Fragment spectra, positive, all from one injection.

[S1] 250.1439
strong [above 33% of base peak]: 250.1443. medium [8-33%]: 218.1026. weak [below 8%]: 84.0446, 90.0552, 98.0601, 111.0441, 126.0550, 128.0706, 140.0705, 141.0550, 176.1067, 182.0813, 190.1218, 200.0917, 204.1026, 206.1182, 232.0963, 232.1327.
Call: Ion formula C14H20NO3+; adduct and structure open. (p = 1.00). Elutes at 1.9 min.
Peak formulas, by exact mass: 250.1443 C14H20NO3+ (precursor) | 232.1327 C14H18NO2+ (loss of H2O) | 206.1182 C12H16NO2+ (loss of C2H4O) | 204.1026 C12H14NO2+ (loss of C2H6O) | 182.0813 C9H12NO3+ (loss of C5H8) | 176.1067 C11H14NO+ (loss of C3H6O2) | 141.0550 C7H9O3+ (loss of C7H11N) | 140.0705 C7H10NO2+ (loss of C7H10O) | 128.0706 C6H10NO2+ (loss of C8H10O) | 126.0550 C6H8NO2+ (loss of C8H12O) | 111.0441 C6H7O2+ (loss of C8H13NO) | 98.0601 C5H8NO+ (loss of C9H12O2) | 90.0552 C3H8NO2+ (loss of C11H12O) | 84.0446 C4H6NO+ (loss of C10H14O2)

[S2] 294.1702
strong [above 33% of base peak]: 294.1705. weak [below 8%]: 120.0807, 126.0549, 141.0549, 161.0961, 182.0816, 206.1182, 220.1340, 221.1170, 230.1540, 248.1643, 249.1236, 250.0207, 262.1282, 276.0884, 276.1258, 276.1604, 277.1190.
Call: Best ion formula, uncertain: C16H24NO4+. (p = 0.81). Elutes at 2.3 min.
Peak formulas, by exact mass: 294.1705 C16H24NO4+ (precursor) | 276.1604 C16H22NO3+ (loss of H2O) | 248.1643 C15H22NO2+ (loss of CH2O2) | 230.1540 C15H20NO+ (loss of CH2O2 + H2O) | 221.1170 C13H17O3+ (loss of C3H7NO) | 220.1340 C13H18NO2+ (loss of C3H6O2) | 206.1182 C12H16NO2+ (loss of C4H8O2) | 182.0816 C9H12NO3+ (loss of C7H12O) | 161.0961 C11H13O+ (loss of C5H11NO3) | 141.0549 C7H9O3+ (loss of C9H15NO) | 126.0549 C6H8NO2+ (loss of C10H16O2) | 120.0807 C8H10N+ (loss of C8H14O4)

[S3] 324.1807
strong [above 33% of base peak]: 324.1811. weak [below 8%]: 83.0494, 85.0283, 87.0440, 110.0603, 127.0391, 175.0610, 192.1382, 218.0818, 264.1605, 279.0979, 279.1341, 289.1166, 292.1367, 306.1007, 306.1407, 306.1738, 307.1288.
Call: Ion formula C17H26NO5+; adduct and structure open. Another ion of the same compound would help confirm this. Elutes at 2.2 min.

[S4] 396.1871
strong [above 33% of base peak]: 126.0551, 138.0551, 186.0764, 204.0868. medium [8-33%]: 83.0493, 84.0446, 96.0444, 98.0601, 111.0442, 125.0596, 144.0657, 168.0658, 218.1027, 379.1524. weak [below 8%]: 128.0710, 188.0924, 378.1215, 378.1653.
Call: [M+H]+ of C16H29NO10; a weak lead is COC1OC(C)C(OC2OC(CO)C(O)C(OC)C2NC(C)=O)C(O)C1O or something close to it. Class: Organooxygen compounds. (p = 0.50). Elutes at 2.3 min.
Peak formulas, by exact mass: 218.1027 C9H16NO5+ (loss of C7H14O5) | 204.0868 C8H14NO5+ (loss of C8H16O5) | 188.0924 C8H14NO4+ | 186.0764 C8H12NO4+ | 168.0658 C8H10NO3+ | 144.0657 C6H10NO3+ | 138.0551 C7H8NO2+ | 128.0710 C6H10NO2+ | 126.0551 C6H8NO2+ | 125.0596 C7H9O2+ | 111.0442 C6H7O2+ | 98.0601 C5H8NO+ | 96.0444 C5H6NO+ | 84.0446 C4H6NO+ | 83.0493 C5H7O+

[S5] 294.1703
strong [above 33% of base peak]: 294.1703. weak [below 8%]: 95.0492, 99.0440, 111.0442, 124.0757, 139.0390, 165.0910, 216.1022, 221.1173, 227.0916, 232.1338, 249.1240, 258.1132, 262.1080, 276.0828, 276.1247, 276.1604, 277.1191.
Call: Best ion formula, uncertain: C16H24NO4+. (p = 0.78). Elutes at 2.7 min.
Peak formulas, by exact mass: 294.1703 C16H24NO4+ (precursor) | 276.1604 C16H22NO3+ (loss of H2O) | 232.1338 C14H18NO2+ (loss of C2H6O2) | 221.1173 C13H17O3+ (loss of C3H7NO) | 216.1022 C13H14NO2+ (loss of C3H10O2) | 165.0910 C10H13O2+ (loss of C6H11NO2) | 139.0390 C7H7O3+ (loss of C9H17NO) | 124.0757 C7H10NO+ (loss of C9H14O3) | 111.0442 C6H7O2+ (loss of C10H17NO2) | 99.0440 C5H7O2+ (loss of C11H17NO2) | 95.0492 C6H7O+ (loss of C10H17NO3)

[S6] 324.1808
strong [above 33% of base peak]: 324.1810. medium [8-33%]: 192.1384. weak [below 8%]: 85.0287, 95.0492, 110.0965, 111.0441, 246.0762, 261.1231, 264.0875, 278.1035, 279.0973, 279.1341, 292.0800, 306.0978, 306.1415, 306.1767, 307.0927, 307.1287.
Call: Best ion formula, uncertain: C17H26NO5+. Elutes at 2.3 min.

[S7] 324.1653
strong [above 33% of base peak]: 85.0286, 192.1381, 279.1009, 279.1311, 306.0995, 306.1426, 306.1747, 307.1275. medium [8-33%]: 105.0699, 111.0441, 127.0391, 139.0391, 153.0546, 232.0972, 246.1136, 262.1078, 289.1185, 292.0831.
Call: Best ion formula, uncertain: C13H26NO8+. Another ion of the same compound would help confirm this. Elutes at 2.3 min.

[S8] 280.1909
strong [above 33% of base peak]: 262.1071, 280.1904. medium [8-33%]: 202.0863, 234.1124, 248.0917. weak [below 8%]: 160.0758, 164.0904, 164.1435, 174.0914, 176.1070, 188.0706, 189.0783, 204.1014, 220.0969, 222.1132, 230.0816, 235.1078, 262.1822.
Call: Probably not a sample metabolite as such: calcium adduct ion, CaC10H30N3O3+. (p = 0.55). Elutes at 2.5 min.

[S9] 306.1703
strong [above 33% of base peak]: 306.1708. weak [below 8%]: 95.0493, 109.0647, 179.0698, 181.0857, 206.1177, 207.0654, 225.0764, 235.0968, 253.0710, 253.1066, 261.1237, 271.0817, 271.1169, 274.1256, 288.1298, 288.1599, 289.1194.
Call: Best ion formula, uncertain: C17H24NO4+. This scan alone may not settle the call. (p = 0.90). Elutes at 2.3 min.
Peak formulas, by exact mass: 306.1708 C17H24NO4+ (precursor) | 288.1599 C17H22NO3+ (loss of H2O) | 235.0968 C13H15O4+ (loss of C4H9N) | 207.0654 C11H11O4+ (loss of C6H13N) | 206.1177 C12H16NO2+ (loss of C5H8O2) | 181.0857 C10H13O3+ (loss of C7H11NO) | 179.0698 C10H11O3+ (loss of C7H13NO) | 109.0647 C7H9O+ (loss of C10H15NO3) | 95.0493 C6H7O+

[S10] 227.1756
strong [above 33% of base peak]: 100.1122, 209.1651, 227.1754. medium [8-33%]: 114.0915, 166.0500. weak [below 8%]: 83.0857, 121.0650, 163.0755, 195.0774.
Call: C12H23N2O2+; most likely C12H22N2O2 as [M+H]+. No structure assigned. (p = 0.74). Elutes at 2.6 min.
Peak formulas, by exact mass: 227.1754 C12H23N2O2+ (precursor) | 209.1651 C12H21N2O+ (loss of H2O) | 121.0650 C8H9O+ (loss of C4H14N2O) | 114.0915 C6H12NO+ (loss of C6H11NO) | 100.1122 C6H14N+ (loss of C6H9NO2) | 83.0857 C6H11+ (loss of C6H12N2O2)

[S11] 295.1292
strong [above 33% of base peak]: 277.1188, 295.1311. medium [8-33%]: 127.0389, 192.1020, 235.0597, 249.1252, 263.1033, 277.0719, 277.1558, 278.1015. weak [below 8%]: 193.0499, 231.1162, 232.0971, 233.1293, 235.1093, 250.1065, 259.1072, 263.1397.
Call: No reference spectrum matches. Formula: undetermined. Precursor loses NH3 to 278.1015, H2O to 277.1188, CH4O to 263.1033, 2 H2O to 259.1072. Fragments with one fitting formula: 127.0389 C6H7O3+. Elutes at 2.6 min.

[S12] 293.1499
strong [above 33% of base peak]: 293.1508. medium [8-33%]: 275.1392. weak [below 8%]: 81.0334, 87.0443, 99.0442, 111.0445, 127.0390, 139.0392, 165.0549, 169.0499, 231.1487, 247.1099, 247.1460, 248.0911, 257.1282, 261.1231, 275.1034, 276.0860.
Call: Best ion formula, uncertain: C15H21N2O4+. (p = 0.89). Elutes at 2.5 min.
Peak formulas, by exact mass: 293.1508 C15H21N2O4+ (precursor) | 275.1392 C15H19N2O3+ (loss of H2O) | 261.1231 C14H17N2O3+ (loss of CH4O) | 257.1282 C15H17N2O2+ (loss of 2 H2O) | 248.0911 C13H14NO4+ (loss of C2H7N) | 231.1487 C14H19N2O+ (loss of CH2O3) | 169.0499 C8H9O4+ (loss of C7H12N2) | 165.0549 C9H9O3+ (loss of C6H12N2O) | 139.0392 C7H7O3+ (loss of C8H14N2O) | 127.0390 C6H7O3+ (loss of C9H14N2O) | 111.0445 C6H7O2+ (loss of C9H14N2O2) | 99.0442 C5H7O2+ (loss of C10H14N2O2) | 87.0443 C4H7O2+ | 81.0334 C5H5O+

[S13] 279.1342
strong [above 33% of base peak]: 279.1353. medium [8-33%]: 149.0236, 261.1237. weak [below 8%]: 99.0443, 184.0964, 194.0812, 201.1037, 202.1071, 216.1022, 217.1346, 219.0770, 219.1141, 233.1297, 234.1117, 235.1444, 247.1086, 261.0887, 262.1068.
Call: Best ion formula, uncertain: C14H19N2O4+. This scan alone may not settle the call. (p = 0.78). Elutes at 2.3 min.
Peak formulas, by exact mass: 279.1353 C14H19N2O4+ (precursor) | 262.1068 C14H16NO4+ (loss of NH3) | 261.1237 C14H17N2O3+ (loss of H2O) | 247.1086 C13H15N2O3+ (loss of CH4O) | 235.1444 C13H19N2O2+ (loss of CO2) | 233.1297 C13H17N2O2+ (loss of CH2O2) | 219.1141 C12H15N2O2+ (loss of C2H4O2) | 219.0770 C11H11N2O3+ (loss of C3H8O) | 217.1346 C13H17N2O+ (loss of CH2O3) | 216.1022 C13H14NO2+ (loss of CH5NO2) | 202.1071 C9H16NO4+ (loss of C5H3N) | 194.0812 C10H12NO3+ (loss of C4H7NO) | 184.0964 C9H14NO3+ (loss of C5H5NO) | 149.0236 C8H5O3+ (loss of C6H14N2O) | 99.0443 C5H7O2+ (loss of C9H12N2O2)

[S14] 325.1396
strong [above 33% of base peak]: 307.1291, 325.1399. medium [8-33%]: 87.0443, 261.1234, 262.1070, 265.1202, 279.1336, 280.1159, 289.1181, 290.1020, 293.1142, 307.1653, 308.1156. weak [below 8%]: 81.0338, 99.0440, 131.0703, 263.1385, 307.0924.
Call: C15H21N2O6+; most likely C15H20N2O6 as [M+H]+. No structure assigned. (p = 0.73). Elutes at 2.5 min.
Peak formulas, by exact mass: 325.1399 C15H21N2O6+ (precursor) | 307.1291 C15H19N2O5+ (loss of H2O) | 293.1142 C14H17N2O5+ (loss of CH4O) | 290.1020 C15H16NO5+ (loss of H2O + NH3) | 289.1181 C15H17N2O4+ (loss of 2 H2O) | 279.1336 C14H19N2O4+ (loss of CH2O2) | 263.1385 C14H19N2O3+ (loss of CH2O3) | 262.1070 C14H16NO4+ (loss of CH5NO2) | 261.1234 C14H17N2O3+ (loss of CH2O2 + H2O) | 131.0703 C6H11O3+ (loss of C9H10N2O3) | 99.0440 C5H7O2+ | 87.0443 C4H7O2+ | 81.0338 C5H5O+

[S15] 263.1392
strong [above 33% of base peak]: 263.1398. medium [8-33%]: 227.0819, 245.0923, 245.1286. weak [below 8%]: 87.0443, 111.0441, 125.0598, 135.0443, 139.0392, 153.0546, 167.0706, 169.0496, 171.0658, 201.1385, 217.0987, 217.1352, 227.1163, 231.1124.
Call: Best ion formula, uncertain: C14H19N2O3+. Elutes at 2.6 min.

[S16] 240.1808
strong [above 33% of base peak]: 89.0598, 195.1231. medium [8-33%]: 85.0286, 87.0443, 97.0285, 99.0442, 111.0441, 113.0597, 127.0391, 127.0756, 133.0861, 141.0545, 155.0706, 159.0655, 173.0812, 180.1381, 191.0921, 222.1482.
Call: C10H26NO5+; most likely C10H22O5 as [M+NH4]+. No structure assigned. This scan alone may not settle the call. (p = 0.85). Elutes at 1.8 min.
Peak formulas, by exact mass: 195.1231 C8H19O5+ (loss of C2H7N) | 127.0756 C7H11O2+ (loss of C3H15NO3) | 113.0597 C6H9O2+ (loss of C4H17NO3) | 111.0441 C6H7O2+ (loss of C4H19NO3) | 99.0442 C5H7O2+ (loss of C5H19NO3) | 97.0285 C5H5O2+ (loss of C5H21NO3) | 89.0598 C4H9O2+ (loss of C6H17NO3) | 87.0443 C4H7O2+ (loss of C6H19NO3) | 85.0286 C4H5O2+ (loss of C6H21NO3)

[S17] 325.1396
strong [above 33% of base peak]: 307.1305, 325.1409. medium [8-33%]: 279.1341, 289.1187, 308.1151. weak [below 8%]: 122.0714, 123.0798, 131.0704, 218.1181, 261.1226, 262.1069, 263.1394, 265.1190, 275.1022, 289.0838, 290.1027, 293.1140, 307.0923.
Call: Ion formula C15H21N2O6+; adduct and structure open. Elutes at 2.1 min.

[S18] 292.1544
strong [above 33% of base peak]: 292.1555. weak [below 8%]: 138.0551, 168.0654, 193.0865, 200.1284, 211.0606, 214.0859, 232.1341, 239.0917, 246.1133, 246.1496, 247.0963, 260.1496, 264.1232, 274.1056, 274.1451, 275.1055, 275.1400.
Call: Best ion formula, uncertain: C16H22NO4+. (p = 0.81). Elutes at 2.2 min.
Peak formulas, by exact mass: 292.1555 C16H22NO4+ (precursor) | 274.1451 C16H20NO3+ (loss of H2O) | 264.1232 C14H18NO4+ (loss of C2H4) | 247.0963 C14H15O4+ (loss of C2H7N) | 246.1496 C15H20NO2+ (loss of CH2O2) | 246.1133 C14H16NO3+ (loss of C2H6O) | 232.1341 C14H18NO2+ (loss of C2H4O2) | 214.0859 C13H12NO2+ (loss of C3H10O2) | 200.1284 C10H18NO3+ (loss of C6H4O) | 193.0865 C11H13O3+ (loss of C5H9NO) | 168.0654 C8H10NO3+ (loss of C8H12O) | 138.0551 C7H8NO2+ (loss of C9H14O2)

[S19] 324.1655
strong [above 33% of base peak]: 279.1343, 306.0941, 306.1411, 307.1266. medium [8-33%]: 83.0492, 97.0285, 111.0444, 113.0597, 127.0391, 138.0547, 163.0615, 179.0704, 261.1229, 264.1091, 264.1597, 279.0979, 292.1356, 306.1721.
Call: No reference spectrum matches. Formula: undetermined. Fragments with one fitting formula: 113.0597 C6H9O2+, 111.0444 C6H7O2+, 97.0285 C5H5O2+, 83.0492 C5H7O+. Elutes at 2.0 min.

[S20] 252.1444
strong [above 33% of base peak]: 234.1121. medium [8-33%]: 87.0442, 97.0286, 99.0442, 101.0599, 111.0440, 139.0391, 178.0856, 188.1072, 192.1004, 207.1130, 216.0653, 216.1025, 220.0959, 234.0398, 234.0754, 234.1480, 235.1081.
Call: Ion formula C10H22NO6+; adduct and structure open. Another ion of the same compound would help confirm this. Elutes at 1.8 min.

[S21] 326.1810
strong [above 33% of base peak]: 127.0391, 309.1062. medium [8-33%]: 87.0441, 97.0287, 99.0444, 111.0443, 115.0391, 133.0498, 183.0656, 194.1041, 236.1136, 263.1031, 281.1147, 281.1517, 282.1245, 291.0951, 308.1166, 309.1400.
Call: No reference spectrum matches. Formula: undetermined. Fragments with one fitting formula: 133.0498 C5H9O4+, 115.0391 C5H7O3+, 111.0443 C6H7O2+, 99.0444 C5H7O2+, 97.0287 C5H5O2+, 87.0441 C4H7O2+. Elutes at 1.9 min.

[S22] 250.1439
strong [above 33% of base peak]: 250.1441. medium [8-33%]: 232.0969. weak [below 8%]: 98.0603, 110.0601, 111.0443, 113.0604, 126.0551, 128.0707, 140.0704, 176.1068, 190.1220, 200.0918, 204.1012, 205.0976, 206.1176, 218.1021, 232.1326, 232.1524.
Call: Ion formula C14H20NO3+; adduct and structure open. This scan alone may not settle the call. Elutes at 2.1 min.

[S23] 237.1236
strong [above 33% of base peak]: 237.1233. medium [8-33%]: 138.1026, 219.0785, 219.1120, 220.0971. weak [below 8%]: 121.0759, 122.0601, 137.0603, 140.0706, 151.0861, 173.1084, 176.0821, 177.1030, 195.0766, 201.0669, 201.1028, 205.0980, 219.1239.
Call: Ion formula C12H17N2O3+; adduct and structure open. This scan alone may not settle the call. (p = 0.97). Elutes at 2.0 min.
Peak formulas, by exact mass: 237.1233 C12H17N2O3+ (precursor) | 220.0971 C12H14NO3+ (loss of NH3) | 205.0980 C11H13N2O2+ (loss of CH4O) | 201.1028 C12H13N2O+ (loss of 2 H2O) | 195.0766 C9H11N2O3+ (loss of C3H6) | 177.1030 C10H13N2O+ (loss of C2H4O2) | 173.1084 C11H13N2+ (loss of CH2O2 + H2O) | 151.0861 C8H11N2O+ (loss of C4H6O2) | 140.0706 C7H10NO2+ (loss of C5H7NO) | 137.0603 C8H9O2+ (loss of C4H8N2O) | 122.0601 C7H8NO+ (loss of C5H9NO2) | 121.0759 C7H9N2+ (loss of C5H8O3)

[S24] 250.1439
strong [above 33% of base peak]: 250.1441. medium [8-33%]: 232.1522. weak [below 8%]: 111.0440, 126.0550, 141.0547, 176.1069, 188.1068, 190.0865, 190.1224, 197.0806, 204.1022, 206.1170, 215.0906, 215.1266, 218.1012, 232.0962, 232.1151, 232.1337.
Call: Ion formula C14H20NO3+; adduct and structure open. Elutes at 2.2 min.

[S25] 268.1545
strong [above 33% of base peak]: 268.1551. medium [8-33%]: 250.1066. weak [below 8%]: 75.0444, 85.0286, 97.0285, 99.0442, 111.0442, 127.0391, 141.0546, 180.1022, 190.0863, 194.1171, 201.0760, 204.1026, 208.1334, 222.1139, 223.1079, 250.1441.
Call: C14H22NO4+; most likely C14H21NO4 as [M+H]+. No structure assigned. (p = 0.77). Elutes at 2.1 min.
Peak formulas, by exact mass: 268.1551 C14H22NO4+ (precursor) | 250.1441 C14H20NO3+ (loss of H2O) | 208.1334 C12H18NO2+ (loss of C2H4O2) | 204.1026 C12H14NO2+ (loss of C2H8O2) | 194.1171 C11H16NO2+ (loss of C3H6O2) | 190.0863 C11H12NO2+ (loss of C3H10O2) | 180.1022 C10H14NO2+ (loss of C4H8O2) | 141.0546 C7H9O3+ (loss of C7H13NO) | 127.0391 C6H7O3+ (loss of C8H15NO) | 111.0442 C6H7O2+ (loss of C8H15NO2) | 99.0442 C5H7O2+ (loss of C9H15NO2) | 97.0285 C5H5O2+ (loss of C9H17NO2) | 85.0286 C4H5O2+ (loss of C10H17NO2) | 75.0444 C3H7O2+ (loss of C11H15NO2)

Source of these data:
Source given for the study: Ocean Environmental Samples
MS platform: Q Exactive
Sample: method: Q Exactive
Dataset: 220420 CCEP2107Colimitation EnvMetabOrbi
